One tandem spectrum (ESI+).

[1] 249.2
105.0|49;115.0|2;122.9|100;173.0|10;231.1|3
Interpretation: Ion formula probably C13H29O4+. The call may need more than this one scan. The spectrum may be mixed. RT 86.7 min. Energy setting: 35.

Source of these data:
Listed for the study as a whole: Petroselinum crispum, blank sample
MS platform: LTQ-FT (Thermo Fisher Scientific)
Sample: tissue: shoot; organism: Petroselinum crispum; cultivar: Paramount
Data set: LC-MS analysis of parsley
